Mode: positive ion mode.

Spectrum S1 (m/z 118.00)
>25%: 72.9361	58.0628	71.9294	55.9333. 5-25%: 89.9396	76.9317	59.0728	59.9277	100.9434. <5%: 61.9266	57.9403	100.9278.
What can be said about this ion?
Likely inorganic or metal-containing ion. Eluted at 11.9 min.

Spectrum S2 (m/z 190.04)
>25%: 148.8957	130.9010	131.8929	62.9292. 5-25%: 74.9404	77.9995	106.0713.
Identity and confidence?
Likely inorganic or metal-containing ion. A better scan would help confirm this. Eluted at 12.3 min.

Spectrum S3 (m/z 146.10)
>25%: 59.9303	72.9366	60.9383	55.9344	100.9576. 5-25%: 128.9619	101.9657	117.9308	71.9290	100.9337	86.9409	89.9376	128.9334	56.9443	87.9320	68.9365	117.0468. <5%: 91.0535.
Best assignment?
Likely inorganic or metal-containing ion. Eluted at 12.1 min.

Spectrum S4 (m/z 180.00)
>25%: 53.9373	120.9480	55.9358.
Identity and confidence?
Likely inorganic or metal-containing ion. A better scan would help confirm this. Eluted at 11.9 min.

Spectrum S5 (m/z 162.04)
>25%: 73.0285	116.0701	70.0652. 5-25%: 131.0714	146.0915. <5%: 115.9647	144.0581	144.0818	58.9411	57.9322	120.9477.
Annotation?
Unassigned. Eluted at 12.4 min.

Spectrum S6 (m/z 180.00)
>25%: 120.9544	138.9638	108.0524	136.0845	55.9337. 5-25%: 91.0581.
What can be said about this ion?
Likely inorganic or metal-containing ion. A better scan would help confirm this. Eluted at 11.8 min.

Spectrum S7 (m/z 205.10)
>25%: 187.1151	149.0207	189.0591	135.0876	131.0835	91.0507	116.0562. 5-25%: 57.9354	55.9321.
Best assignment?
Likely inorganic or metal-containing ion. A better scan would help confirm this. Eluted at 11.9 min.

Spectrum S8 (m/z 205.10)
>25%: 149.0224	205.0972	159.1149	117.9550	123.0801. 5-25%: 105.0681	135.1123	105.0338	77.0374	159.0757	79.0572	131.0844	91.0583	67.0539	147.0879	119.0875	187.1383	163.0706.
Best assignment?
Not annotated. Eluted at 12.5 min.

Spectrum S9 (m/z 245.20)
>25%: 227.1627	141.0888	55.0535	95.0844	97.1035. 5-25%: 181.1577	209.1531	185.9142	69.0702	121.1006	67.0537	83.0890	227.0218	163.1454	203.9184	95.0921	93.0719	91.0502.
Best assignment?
Likely inorganic or metal-containing ion. A better scan would help confirm this. Eluted at 12.0 min.

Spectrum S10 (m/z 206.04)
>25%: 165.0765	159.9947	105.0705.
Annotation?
Likely inorganic or metal-containing ion. A better scan would help confirm this. Eluted at 12.4 min.

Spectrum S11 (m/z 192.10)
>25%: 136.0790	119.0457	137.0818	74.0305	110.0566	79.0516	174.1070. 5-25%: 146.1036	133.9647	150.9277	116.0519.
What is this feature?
Likely inorganic or metal-containing ion. A better scan would help confirm this. Eluted at 12.6 min.

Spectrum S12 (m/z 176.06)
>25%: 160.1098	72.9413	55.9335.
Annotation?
Likely inorganic or metal-containing ion. A better scan would help confirm this. Eluted at 12.0 min.

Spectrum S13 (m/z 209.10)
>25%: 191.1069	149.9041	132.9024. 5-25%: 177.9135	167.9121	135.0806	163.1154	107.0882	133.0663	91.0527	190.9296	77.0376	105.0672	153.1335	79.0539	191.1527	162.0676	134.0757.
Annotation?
Likely inorganic or metal-containing ion. A better scan would help confirm this. Eluted at 12.2 min.

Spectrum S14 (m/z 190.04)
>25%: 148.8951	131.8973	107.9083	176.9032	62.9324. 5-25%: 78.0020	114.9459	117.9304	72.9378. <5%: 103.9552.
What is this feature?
Likely inorganic or metal-containing ion. Eluted at 12.0 min.

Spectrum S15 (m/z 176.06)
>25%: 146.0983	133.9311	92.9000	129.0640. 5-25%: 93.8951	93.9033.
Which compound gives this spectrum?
Likely inorganic or metal-containing ion. A better scan would help confirm this. Eluted at 12.3 min.

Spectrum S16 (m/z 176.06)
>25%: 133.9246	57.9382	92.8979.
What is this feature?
Likely inorganic or metal-containing ion. A better scan would help confirm this. Eluted at 12.0 min.

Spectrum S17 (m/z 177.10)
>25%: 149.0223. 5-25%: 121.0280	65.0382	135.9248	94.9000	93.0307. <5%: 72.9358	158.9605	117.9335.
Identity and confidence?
Likely inorganic or metal-containing ion. A better scan would help confirm this. Eluted at 12.3 min.

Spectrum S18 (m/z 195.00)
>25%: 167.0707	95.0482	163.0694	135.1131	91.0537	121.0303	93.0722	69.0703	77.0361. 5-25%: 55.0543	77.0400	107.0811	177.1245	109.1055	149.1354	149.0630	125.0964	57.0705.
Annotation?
No annotation. Eluted at 12.5 min.

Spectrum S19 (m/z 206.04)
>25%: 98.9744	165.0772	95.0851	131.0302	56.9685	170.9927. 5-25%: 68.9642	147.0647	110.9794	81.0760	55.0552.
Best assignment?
Likely inorganic or metal-containing ion. A better scan would help confirm this. Eluted at 12.5 min.

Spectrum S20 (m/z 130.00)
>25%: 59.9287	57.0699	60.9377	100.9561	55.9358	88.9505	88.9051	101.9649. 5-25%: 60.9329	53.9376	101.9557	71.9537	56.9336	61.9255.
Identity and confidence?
Likely inorganic or metal-containing ion. Eluted at 11.9 min.

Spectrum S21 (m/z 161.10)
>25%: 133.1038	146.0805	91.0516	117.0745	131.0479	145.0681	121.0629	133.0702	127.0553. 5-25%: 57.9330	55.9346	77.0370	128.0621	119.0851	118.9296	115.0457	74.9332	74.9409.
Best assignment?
Likely inorganic or metal-containing ion. A better scan would help confirm this. Eluted at 12.5 min.

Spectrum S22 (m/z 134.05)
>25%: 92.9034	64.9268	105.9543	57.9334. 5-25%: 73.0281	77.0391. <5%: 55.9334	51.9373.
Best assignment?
Likely inorganic or metal-containing ion. Eluted at 12.6 min.

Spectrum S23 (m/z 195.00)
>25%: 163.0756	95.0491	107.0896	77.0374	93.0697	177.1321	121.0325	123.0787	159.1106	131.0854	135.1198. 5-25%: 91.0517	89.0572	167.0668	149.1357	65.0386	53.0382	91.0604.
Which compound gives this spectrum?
No confident match or formula. Eluted at 12.1 min.

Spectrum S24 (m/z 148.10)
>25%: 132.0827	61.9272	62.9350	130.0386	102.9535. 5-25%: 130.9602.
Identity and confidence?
Likely inorganic or metal-containing ion. A better scan would help confirm this. Eluted at 12.6 min.

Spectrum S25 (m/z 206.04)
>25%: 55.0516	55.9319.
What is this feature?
Likely inorganic or metal-containing ion. A better scan would help confirm this. Eluted at 12.2 min.

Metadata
Species: Mus musculus
Instrument: ABI Sciex 5600 TripleTOF
Study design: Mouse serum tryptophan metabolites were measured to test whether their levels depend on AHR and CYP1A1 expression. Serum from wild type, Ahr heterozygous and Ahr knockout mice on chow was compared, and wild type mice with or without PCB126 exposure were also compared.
Treatment: PCB126
Material: serum
Genotype: wild type
This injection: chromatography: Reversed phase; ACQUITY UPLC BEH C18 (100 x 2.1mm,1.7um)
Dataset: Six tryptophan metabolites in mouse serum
